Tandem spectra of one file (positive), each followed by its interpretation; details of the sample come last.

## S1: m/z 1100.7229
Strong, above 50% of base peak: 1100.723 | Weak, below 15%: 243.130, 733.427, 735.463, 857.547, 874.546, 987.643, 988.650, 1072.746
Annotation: Likely formula C56H99N7O13 ([M+Na]+, ion C56H99N7NaO13+). This ion alone may not settle the call. Retention 8.5 min.

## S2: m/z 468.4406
Strong, above 50% of base peak: 142.160 [C9H20N+], 198.184 [C12H24NO+] | Medium, 15-50%: 143.164, 230.212 [C13H28NO2+] | Weak, below 15%: 95.084, 111.084, 139.113 [C9H15O+], 154.071, 163.138, 170.190 [C11H24N+], 184.176, 184.207 [C12H26N+], 199.191, 207.214, 214.251, 226.217 [C14H28NO+], 228.235, 231.215, 239.253, 256.262, 284.295 [C18H38NO+], 285.218, 310.306, 418.261, 422.429, 436.421, 450.463, 451.465
Annotation: Best ion formula, uncertain: C29H58NO3+. Retention 8.9 min.

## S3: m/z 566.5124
Strong, above 50% of base peak: 158.154 [C9H20NO+], 196.169 [C12H22NO+], 396.382 [C25H50NO2+] | Medium, 15-50%: 156.139 [C9H18NO+], 212.164 [C12H22NO2+], 214.217 [C13H28NO+], 278.245, 280.262 [C18H34NO+], 282.277, 296.263, 310.309 [C20H40NO+], 434.401 [C28H52NO2+], 516.482 [C34H62NO2+] | Weak, below 15%: 95.086 [C7H11+], 139.112 [C9H15O+], 149.131, 159.159, 163.150 [C12H19+], 179.151, 197.173, 198.185 [C12H24NO+], 228.233 [C14H30NO+], 245.231, 276.231 [C18H30NO+], 283.282, 297.264, 397.383, 517.473
Annotation: Best ion formula, uncertain: C35H68NO4+. Retention 8.6 min.

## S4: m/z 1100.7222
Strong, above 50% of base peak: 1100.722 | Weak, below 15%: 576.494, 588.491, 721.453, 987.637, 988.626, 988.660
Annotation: Likely formula C56H99N7O13 ([M+Na]+, ion C56H99N7NaO13+). This ion alone may not settle the call. Retention 8.6 min.

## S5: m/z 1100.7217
Strong, above 50% of base peak: 1100.723 [C56H99N7NaO13+ precursor] | Weak, below 15%: 109.102 [C8H13+], 121.063 [C6H10NaO+], 124.086, 209.149, 214.167 [C9H20N5O+], 215.109, 227.188 [C11H23N4O+], 241.191, 253.082, 280.270, 283.270, 289.111, 298.271, 307.204, 313.280, 316.193, 328.281, 488.339, 500.109, 534.443, 534.492, 576.504, 856.528, 987.647, 988.665, 1098.593, 1098.761
Annotation: Likely formula C56H99N7O13 ([M+Na]+, ion C56H99N7NaO13+). This ion alone may not settle the call. Retention 8.7 min.

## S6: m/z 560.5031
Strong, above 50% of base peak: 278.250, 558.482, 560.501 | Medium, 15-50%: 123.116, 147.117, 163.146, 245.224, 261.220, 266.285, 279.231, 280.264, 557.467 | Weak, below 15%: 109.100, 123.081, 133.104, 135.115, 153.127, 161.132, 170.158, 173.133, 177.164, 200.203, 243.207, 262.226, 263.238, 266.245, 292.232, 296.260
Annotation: Low-mass fragments fit 173.133 C13H17+. No formula scored well. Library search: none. Retention 9.0 min.

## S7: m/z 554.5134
Strong, above 50% of base peak: 280.263 [C18H34NO+] | Medium, 15-50%: 158.154 [C9H20NO+], 198.185 [C12H24NO+], 281.268, 298.272 [C18H36NO2+], 396.382 [C25H50NO2+] | Weak, below 15%: 135.116, 156.138 [C9H18NO+], 161.133, 170.155 [C10H20NO+], 182.190, 188.163, 196.170 [C12H22NO+], 199.186, 256.263, 262.252 [C18H32N+], 263.238 [C18H31O+], 278.248 [C18H32NO+], 279.254, 282.279 [C18H36NO+], 284.296, 296.258 [C18H34NO2+], 299.280, 314.263, 397.383, 436.411, 518.491 [C34H64NO2+], 519.499
Annotation: Likely formula C34H67NO4 ([M+H]+, ion C34H68NO4+). Retention 8.3 min.

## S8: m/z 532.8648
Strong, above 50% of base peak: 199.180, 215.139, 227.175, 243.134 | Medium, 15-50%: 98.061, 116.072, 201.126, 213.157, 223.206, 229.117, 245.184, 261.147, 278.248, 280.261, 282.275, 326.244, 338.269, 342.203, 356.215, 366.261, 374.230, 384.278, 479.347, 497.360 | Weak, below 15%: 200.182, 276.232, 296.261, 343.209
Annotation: Low-mass fragments fit 116.072 C5H10NO2+, 98.061 C5H8NO+. No formula scored well. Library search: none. Retention 8.4 min.

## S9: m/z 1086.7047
Strong, above 50% of base peak: 1086.705 [C55H97N7NaO13+ precursor] | Weak, below 15%: 199.188, 215.143 [C15H19O+], 227.173 [C10H24N2NaO2+], 228.176, 229.118, 245.186, 326.247, 331.192, 342.205, 342.263, 352.241, 356.220, 366.262, 368.273, 370.255, 378.163, 384.276, 465.328, 483.347, 553.335, 596.425, 733.422, 734.439, 735.421, 735.459, 974.638, 1084.679
Annotation: Likely formula C55H97N7O13 ([M+Na]+, ion C55H97N7NaO13+). Likely class: Peptidomimetics. This ion alone may not settle the call. Retention 8.2 min.

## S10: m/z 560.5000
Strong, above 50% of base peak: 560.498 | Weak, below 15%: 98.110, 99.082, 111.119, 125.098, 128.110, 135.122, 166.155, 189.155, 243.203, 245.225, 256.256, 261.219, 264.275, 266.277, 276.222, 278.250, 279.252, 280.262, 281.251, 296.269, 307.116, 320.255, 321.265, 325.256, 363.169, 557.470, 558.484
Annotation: Best ion formula, uncertain: C34H67NNaO3+. This ion alone may not settle the call. Retention 8.9 min.

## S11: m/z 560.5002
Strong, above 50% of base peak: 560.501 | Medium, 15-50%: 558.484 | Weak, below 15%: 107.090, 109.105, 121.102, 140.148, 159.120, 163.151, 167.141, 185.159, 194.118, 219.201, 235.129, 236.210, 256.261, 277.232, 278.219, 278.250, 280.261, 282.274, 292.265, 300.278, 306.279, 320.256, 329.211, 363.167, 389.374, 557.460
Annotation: Best ion formula, uncertain: C34H67NNaO3+. This ion alone may not settle the call. Retention 8.9 min.

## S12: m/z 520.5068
Strong, above 50% of base peak: 282.279 [C18H36NO+] | Medium, 15-50%: 280.263 [C18H34NO+], 283.283 | Weak, below 15%: 95.088, 97.105, 109.101, 121.103, 123.116, 135.117 [C10H15+], 139.113, 147.119 [C11H15+], 149.139, 156.140, 170.150, 182.155, 182.186, 238.256, 245.224, 256.262, 264.265, 265.242, 265.273, 266.246, 266.281, 281.269, 284.264, 284.294, 520.508 [C34H66NO2+ precursor]
Annotation: Best ion formula, uncertain: C34H66NO2+. Retention 8.8 min.

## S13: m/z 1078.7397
Strong, above 50% of base peak: 215.138, 227.174, 243.133, 356.217, 366.264, 384.273, 497.357, 610.442, 713.481 | Medium, 15-50%: 199.181 [C11H23N2O+], 245.185, 297.217 [C16H29N2O3+], 325.210 [C12H29N4O6+], 338.270, 340.258, 367.265, 374.229, 469.301, 479.346, 487.310, 498.360, 582.389, 592.432, 600.397, 714.485, 723.526, 852.573, 1078.746 [C56H100N7O13+ precursor]
Annotation: Likely formula C56H99N7O13 ([M+H]+, ion C56H100N7O13+). A better scan would help confirm this. Retention 8.5 min.

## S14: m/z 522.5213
Strong, above 50% of base peak: 284.294 [C18H38NO+] | Medium, 15-50%: 282.278 [C18H36NO+], 285.299 | Weak, below 15%: 109.102, 123.117, 135.119, 147.122, 155.139, 156.137, 176.157, 184.209, 245.232, 263.236, 263.256, 264.265, 266.284 [C18H36N+], 267.284, 280.264, 283.278, 286.304, 422.443, 505.513, 520.505, 522.520 [C34H68NO2+ precursor]
Annotation: Best ion formula, uncertain: C34H68NO2+. Retention 9.0 min.

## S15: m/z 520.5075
Strong, above 50% of base peak: 282.277 [C18H36NO+] | Medium, 15-50%: 280.263 [C18H34NO+], 283.282, 284.294 [C18H38NO+] | Weak, below 15%: 95.091, 109.104, 135.115, 137.134, 149.132, 156.135, 163.145, 168.172, 217.202, 228.231, 239.239 [C16H31O+], 247.230, 253.032, 263.231, 264.269 [C18H34N+], 265.275, 266.246 [C17H32NO+], 266.283, 278.244, 281.269, 285.297, 365.171, 422.433, 520.500
Annotation: Best ion formula, uncertain: C34H66NO2+. Retention 8.9 min.

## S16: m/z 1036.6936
Strong, above 50% of base peak: 227.177 [C12H23N2O2+], 328.188, 352.247, 370.258, 441.269, 483.340, 685.447, 686.456, 1036.686 [C53H94N7O13+ precursor] | Medium, 15-50%: 199.180 [C11H23N2O+], 201.120, 229.118 [C10H17N2O4+], 245.186 [C12H25N2O3+], 326.242, 338.224 [C21H28N3O+], 342.206, 442.268, 455.284, 465.326, 484.340, 554.354, 582.413, 596.419, 597.420, 667.432, 695.499, 699.466, 923.608
Annotation: Likely formula C53H93N7O13 ([M+H]+, ion C53H94N7O13+). Retention 8.4 min.
Chance of each structure for C53H93N7O13 [M+H]+: Surfactin C, CC(C)CCCCCCCCCC1CC(O)=NC(CCC(=O)O)C(O)=NC(CC(C)C)C(O)=NC(CC(C)C)C(O)=NC(C(C)C)C(O)=NC(CC(=O)O)C(O)=NC(CC(C)C)C(O)=NC(CC(C)C)C(=O)O1: 0.11 | CCCCCCCCCCCCC1CC(=O)NC(CCC(=O)O)C(=O)NC(CC(C)C)C(=O)NC(CC(C)C)C(=O)NC(C(C)C)C(=O)NC(CC(=O)O)C(=O)NC(CC(C)C)C(=O)NC(CC(C)C)C(=O)O1: 0.11 | CCC(C)CCCCCCCCC1CC(O)=NC(CCC(=O)O)C(O)=NC(CC(C)C)C(O)=NC(CC(C)C)C(O)=NC(C(C)C)C(O)=NC(CC(=O)O)C(O)=NC(CC(C)C)C(O)=NC(CC(C)C)C(=O)O1: 0.06 | CC(C)CCCCCCCCCCC1OC(=O)C(CC(C)C)NC(=O)C(CC(C)C)NC(=O)C(CC(=O)O)NC(=O)C(C(C)C)NC(=O)C(CC(C)C)NC(=O)C(CC(C)C)NC(=O)C(CCC(=O)O)NC1=O: 0.04 | none of these: 0.68

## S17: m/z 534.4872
Strong, above 50% of base peak: 280.262 [C18H34NO+], 282.279 [C18H36NO+] | Medium, 15-50%: 158.155 [C9H20NO+], 188.166 [C10H22NO2+], 198.185 [C12H24NO+], 278.248 [C18H32NO+], 298.272 | Weak, below 15%: 95.087 [C7H11+], 109.101 [C8H13+], 121.103 [C9H13+], 140.143 [C9H18N+], 149.134 [C11H17+], 156.139 [C9H18NO+], 161.131, 168.177 [C11H22N+], 170.155 [C10H20NO+], 217.196 [C16H25+], 245.227 [C18H29+], 256.266 [C16H34NO+], 262.252 [C18H32N+], 264.264, 281.265, 294.242 [C18H32NO2+], 296.257 [C18H34NO2+], 299.277, 378.371 [C25H48NO+], 396.385 [C25H50NO2+], 518.493
Annotation: Best ion formula, uncertain: C34H64NO3+. Retention 8.8 min.

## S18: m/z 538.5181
Strong, above 50% of base peak: 282.278 [C18H36NO+] | Medium, 15-50%: 283.282 | Weak, below 15%: 95.087, 109.102, 135.118, 158.154, 170.192, 182.190 [C12H24N+], 198.185 [C12H24NO+], 247.242, 256.263, 264.268 [C18H34N+], 265.270, 280.263 [C18H34NO+], 284.290, 298.272, 313.272 [C19H37O3+], 520.507 [C34H66NO2+], 521.511
Annotation: Best ion formula, uncertain: C34H68NO3+. Retention 8.8 min.

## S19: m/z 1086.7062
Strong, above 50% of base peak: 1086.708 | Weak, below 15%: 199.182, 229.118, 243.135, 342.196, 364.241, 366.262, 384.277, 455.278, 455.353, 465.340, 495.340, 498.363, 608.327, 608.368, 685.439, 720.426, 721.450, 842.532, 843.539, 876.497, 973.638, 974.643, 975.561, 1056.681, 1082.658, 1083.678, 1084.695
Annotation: Best ion formula, uncertain: C55H97N7NaO13+. This ion alone may not settle the call. Retention 8.3 min.

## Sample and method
Organism or sample type: Bacillus subtilis
Acquired on: maXis
Run details: strain: EA-CB0015; run type: standard
Project: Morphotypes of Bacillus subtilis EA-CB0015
